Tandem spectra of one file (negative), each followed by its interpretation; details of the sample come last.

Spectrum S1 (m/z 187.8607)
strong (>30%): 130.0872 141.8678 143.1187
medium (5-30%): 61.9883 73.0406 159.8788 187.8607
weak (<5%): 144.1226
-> Likely inorganic or metal-containing ion. A better scan would help confirm this. The spectrum may be mixed. Retention time: 2.1 min. Collision energy 30.

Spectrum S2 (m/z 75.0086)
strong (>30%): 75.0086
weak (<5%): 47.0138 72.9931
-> Composition C2H3O3-; not identified further. May be an in-source fragment. Retention time: 2.1 min. Collision energy 30.

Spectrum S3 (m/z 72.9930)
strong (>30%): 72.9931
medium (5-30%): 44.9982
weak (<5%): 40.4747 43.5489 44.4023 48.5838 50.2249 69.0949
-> Composition C2HO3-; not identified further. A better scan would help confirm this. Retention time: 2.1 min. Collision energy 30.

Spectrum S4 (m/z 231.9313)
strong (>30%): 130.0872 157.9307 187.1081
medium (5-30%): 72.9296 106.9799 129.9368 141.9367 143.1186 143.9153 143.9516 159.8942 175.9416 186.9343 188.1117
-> Likely inorganic or metal-containing ion. A better scan would help confirm this. The spectrum may be mixed. Retention time: 2.1 min. Collision energy 30.

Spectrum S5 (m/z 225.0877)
strong (>30%): 181.0979 [C9H13N2O2- loss of CO2] 225.0877 [C10H13N2O4- (precursor)]
medium (5-30%): 82.0297 [C4H4NO-] 135.9020 178.8338
weak (<5%): 89.0243 [C3H5O3-] 112.0403 [C5H6NO2-]
-> Likely PyroGlu-Pro, O=C1CCC(C(=O)N2CCCC2C(=O)O)N1 or a close isomer (C10H14N2O4, [M-H]-). Likely class: Carboxylic acids and derivatives. Retention time: 2.1 min. Collision energy 30.
Possible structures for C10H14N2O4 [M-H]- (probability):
- PyroGlu-Pro, O=C1CCC(C(=O)N2CCCC2C(=O)O)N1 (0.83)
- CC1NC(C(=O)N2CCCC2C(=O)O)=CO1 (0.05)
- something else (0.12)

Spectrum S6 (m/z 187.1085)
strong (>30%): 130.0872 [C6H12NO2- loss of C2H3NO] 141.8679 143.1188 [C7H15N2O- loss of CO2] 187.1087 [C8H15N2O3- (precursor)]
medium (5-30%): 61.9883 73.0406 [C2H5N2O-]
weak (<5%): 125.0972 159.8784
-> Composition C8H15N2O3-; not identified further. Likely class: Carboxylic acids and derivatives. May be an in-source fragment. Retention time: 2.1 min. Collision energy 30.

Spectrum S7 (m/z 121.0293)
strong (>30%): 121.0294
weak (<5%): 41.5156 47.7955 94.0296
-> Composition C7H5O2-; not identified further. A better scan would help confirm this. Retention time: 2.1 min. Collision energy 30.

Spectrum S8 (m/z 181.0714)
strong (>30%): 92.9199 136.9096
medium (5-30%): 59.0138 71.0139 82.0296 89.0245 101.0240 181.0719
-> Composition C6H13O6-; not identified further. Much of the strong signal is not assigned to this ion. The spectrum may be mixed. Retention time: 2.2 min. Collision energy 30.

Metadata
Organism: Mus musculus
Acquired on: Thermo Orbitrap Exploris 120
Treatment: sodium fluoride (gavage)
Strain: C57BL/6J
Extract: 80% methanol-water
Material: ileal contents
Dose: 24 mg/kg
Time: 8 weeks
Title: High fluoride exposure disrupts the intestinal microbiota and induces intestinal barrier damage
